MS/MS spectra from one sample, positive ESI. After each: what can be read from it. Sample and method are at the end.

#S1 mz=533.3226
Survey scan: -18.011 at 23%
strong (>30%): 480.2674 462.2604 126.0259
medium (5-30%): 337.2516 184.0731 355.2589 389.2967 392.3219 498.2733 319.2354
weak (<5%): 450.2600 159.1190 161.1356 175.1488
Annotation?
The ion is C26H49N2O7S+. Observed at 2.8 min.

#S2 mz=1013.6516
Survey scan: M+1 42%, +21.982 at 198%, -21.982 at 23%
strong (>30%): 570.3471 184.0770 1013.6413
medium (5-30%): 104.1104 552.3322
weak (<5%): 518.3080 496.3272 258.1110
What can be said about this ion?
Likely the lipid LPC 16:0 (C24H50NO7P, [2M+Na]+). This ion alone may not settle the call. (p = 0.74). Observed at 2.8 min.

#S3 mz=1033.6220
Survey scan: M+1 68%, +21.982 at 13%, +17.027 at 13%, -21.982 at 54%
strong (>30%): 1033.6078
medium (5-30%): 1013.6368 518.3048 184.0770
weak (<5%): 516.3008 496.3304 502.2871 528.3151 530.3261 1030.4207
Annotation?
The ion is C50H96N2NaO14P2+. This ion alone may not settle the call. Observed at 2.8 min.

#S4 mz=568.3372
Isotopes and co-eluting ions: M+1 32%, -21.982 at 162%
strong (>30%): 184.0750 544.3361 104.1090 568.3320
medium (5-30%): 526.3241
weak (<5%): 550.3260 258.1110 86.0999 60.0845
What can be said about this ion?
A weak lead: LPC 22:6, C30H50NO7P, [M+H]+. (p = 0.51). Observed at 2.8 min.

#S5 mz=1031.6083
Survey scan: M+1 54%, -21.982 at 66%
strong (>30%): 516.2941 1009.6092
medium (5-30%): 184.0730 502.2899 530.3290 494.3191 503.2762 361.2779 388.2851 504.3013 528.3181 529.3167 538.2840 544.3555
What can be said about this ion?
Best ion formula, uncertain: C52H93N2O14P2+. This ion alone may not settle the call. Observed at 2.9 min.

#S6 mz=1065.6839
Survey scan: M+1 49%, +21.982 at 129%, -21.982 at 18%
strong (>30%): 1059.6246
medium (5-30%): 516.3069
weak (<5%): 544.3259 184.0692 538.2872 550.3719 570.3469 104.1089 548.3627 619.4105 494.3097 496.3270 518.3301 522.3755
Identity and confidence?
The ion is C52H104N2NaO14P2+. This ion alone may not settle the call. Observed at 2.9 min.

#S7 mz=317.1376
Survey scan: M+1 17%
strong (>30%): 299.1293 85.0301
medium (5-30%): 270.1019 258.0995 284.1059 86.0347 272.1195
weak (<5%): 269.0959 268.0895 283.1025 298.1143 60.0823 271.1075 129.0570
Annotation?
Precursor loses H2O to 299.1293. By mass alone: 85.0301 C4H5O2+. Often a marker: 85.0301 (the acylcarnitine marker); isomers are possible. Observed at 2.9 min.

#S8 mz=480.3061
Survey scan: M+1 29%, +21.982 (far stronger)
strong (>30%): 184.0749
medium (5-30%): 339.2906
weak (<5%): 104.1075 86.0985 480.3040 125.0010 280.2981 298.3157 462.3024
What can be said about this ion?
Precursor loses C2H8NO4P to 339.2906. The ion is C23H47NO7P+. Likely class: Glycerophospholipids. This scan alone may not settle the call. (p = 0.92). Observed at 2.9 min.

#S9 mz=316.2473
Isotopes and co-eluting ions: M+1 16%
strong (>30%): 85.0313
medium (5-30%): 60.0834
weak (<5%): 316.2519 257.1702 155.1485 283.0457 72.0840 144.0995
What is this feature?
Best ion formula, uncertain: C17H34NO4+. The call may need more than this one scan. Some main peaks are unassigned, so the spectrum may be mixed. Observed at 2.9 min.

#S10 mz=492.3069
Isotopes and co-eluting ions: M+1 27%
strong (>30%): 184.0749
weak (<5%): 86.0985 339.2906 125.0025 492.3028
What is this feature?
A weak lead: LPC 16:2, C24H46NO7P, [M+H]+. This scan alone may not settle the call. (p = 0.62). Observed at 2.9 min.

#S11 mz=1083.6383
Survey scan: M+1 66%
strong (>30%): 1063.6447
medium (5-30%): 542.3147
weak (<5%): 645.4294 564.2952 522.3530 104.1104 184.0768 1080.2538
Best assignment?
Best ion formula, uncertain: C56H97N2O14P2+. This ion alone may not settle the call. Observed at 2.9 min.

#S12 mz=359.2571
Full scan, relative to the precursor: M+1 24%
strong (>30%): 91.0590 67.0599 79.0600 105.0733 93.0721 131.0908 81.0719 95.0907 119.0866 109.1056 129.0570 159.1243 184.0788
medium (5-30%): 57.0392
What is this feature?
By mass alone: 119.0866 C9H11+, 93.0721 C7H9+, 81.0719 C6H9+. Observed at 2.9 min.

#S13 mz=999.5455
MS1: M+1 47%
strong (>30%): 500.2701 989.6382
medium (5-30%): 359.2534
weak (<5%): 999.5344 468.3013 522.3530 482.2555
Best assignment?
Likely the lipid LPE 20:5 (C25H42NO7P, [2M+H]+). This ion alone may not settle the call. (p = 0.72). Observed at 2.9 min.

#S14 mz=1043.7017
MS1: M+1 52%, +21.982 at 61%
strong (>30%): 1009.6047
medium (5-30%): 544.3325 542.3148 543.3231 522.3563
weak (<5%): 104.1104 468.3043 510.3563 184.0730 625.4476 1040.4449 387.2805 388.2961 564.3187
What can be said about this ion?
Best ion formula, uncertain: C52H105N2O14P2+. This ion alone may not settle the call. Some main peaks are unassigned, so the spectrum may be mixed. Observed at 2.9 min.

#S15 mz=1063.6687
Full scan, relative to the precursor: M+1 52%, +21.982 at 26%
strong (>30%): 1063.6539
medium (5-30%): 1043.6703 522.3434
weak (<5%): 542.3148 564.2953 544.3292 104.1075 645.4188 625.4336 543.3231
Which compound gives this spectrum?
Precursor loses HF to 1043.6703. By mass alone: 104.1075 C5H14NO+. Observed at 2.9 min.

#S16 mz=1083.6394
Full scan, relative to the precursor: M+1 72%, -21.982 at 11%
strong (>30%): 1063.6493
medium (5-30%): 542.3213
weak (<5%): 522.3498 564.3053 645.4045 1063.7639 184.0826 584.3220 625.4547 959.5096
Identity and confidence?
The ion is C56H97N2O14P2+. This ion alone may not settle the call. Some main peaks are unassigned, so the spectrum may be mixed. Observed at 2.9 min.

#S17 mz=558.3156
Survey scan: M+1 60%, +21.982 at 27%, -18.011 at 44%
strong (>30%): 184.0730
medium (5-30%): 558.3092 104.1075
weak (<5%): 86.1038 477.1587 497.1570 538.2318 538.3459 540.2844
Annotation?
Best ion formula, uncertain: C28H49NO8P+. (p = 0.51). Observed at 2.9 min.

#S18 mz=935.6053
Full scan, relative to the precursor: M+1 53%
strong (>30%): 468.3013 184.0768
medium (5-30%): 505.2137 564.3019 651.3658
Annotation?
Likely the lipid LPC 14:0 (C22H46NO7P, [2M+H]+). This ion alone may not settle the call. (p = 0.79). Observed at 2.9 min.

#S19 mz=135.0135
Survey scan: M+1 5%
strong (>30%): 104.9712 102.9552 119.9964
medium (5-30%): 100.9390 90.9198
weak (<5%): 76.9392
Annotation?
Reads as inorganic or metal-containing ion. (p = 0.80). Observed at 2.9 min.

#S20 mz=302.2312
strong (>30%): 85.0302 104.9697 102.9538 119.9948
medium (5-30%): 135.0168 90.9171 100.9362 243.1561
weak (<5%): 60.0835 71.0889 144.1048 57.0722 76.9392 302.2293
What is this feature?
Best ion formula, uncertain: C16H32NO4+. Some main peaks are unassigned, so the spectrum may be mixed. Observed at 2.9 min.

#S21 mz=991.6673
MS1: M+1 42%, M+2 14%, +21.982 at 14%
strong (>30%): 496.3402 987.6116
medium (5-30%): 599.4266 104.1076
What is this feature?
Likely the lipid LPC 16:0 (C24H50NO7P, [2M+H]+). This ion alone may not settle the call. (p = 0.72). Observed at 2.9 min.

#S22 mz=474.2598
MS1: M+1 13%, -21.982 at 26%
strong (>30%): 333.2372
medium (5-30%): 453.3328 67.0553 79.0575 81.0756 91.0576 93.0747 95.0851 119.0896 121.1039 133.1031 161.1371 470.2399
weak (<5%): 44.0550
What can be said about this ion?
Best ion formula, uncertain: C23H41NO7P+. This scan alone may not settle the call. (p = 0.79). Observed at 2.9 min.

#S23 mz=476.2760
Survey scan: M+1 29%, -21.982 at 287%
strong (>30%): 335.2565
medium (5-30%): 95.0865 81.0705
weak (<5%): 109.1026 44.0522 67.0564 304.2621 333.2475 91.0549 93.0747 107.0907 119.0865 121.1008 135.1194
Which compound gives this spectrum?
A weak lead: LPC 13:0 or its isomer PC O-13:0, C21H44NO7P, [M+Na]+. This ion alone may not settle the call. (p = 0.51). Observed at 2.9 min.

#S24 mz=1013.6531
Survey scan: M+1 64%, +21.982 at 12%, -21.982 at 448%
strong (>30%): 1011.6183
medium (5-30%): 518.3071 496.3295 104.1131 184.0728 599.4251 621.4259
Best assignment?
The ion is C48H100N2NaO14P2+. This ion alone may not settle the call. Observed at 2.9 min.

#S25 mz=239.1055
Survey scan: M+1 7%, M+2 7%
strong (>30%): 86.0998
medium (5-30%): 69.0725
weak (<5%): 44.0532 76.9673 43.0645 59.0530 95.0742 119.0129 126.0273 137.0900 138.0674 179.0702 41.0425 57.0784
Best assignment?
The ion is C8H19N2O4S+. This scan alone may not settle the call. Some main peaks are unassigned, so the spectrum may be mixed. Observed at 2.9 min.

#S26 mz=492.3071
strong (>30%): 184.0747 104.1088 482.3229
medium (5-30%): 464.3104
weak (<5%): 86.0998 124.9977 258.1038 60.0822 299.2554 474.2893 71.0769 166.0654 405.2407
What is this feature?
A weak lead: LPC 16:2, C24H46NO7P, [M+H]+. This scan alone may not settle the call. (p = 0.62) The spectrum may be mixed. Observed at 2.9 min.

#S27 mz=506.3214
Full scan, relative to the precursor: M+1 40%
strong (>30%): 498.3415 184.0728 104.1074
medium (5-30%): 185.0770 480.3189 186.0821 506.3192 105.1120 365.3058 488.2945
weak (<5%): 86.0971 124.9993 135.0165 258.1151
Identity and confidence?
The ion is C25H49NO7P+. Observed at 2.9 min.

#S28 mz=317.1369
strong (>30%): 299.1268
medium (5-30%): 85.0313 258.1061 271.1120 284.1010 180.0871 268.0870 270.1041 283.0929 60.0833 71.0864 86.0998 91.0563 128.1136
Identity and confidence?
By mass alone: 71.0864 C5H11+. Tentative formulas, best first: C12H22N4O4P+ (score 0.12, explains 63%). Observed at 3.0 min.

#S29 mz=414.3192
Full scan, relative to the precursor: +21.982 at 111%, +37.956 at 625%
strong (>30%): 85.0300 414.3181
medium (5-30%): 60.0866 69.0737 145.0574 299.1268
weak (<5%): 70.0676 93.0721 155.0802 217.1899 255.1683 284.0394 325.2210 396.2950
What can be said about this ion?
Best ion formula, uncertain: C23H44NO5+. (p = 0.57). Observed at 3.0 min.

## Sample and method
Species: Haliotis discus hannai
Mass spectrometer: ABI Sciex 5600 TripleTOF
Study design: Juvenile Pacific abalone were acclimated at 10 °C or 30 °C for 62 days, then exposed to acute 31 °C heat stress. Hepatopancreas metabolomes were compared before and after heat exposure to study metabolic adaptation to heat.
Acclimation: 30 °C for 62 days
Method: positive ion mode, HILIC
Material: hepatopancreas
Treatment: 31 °C acute heat for 3 hours
Run details: heat exposure: group H exposure to 31°C for 3hours
Study: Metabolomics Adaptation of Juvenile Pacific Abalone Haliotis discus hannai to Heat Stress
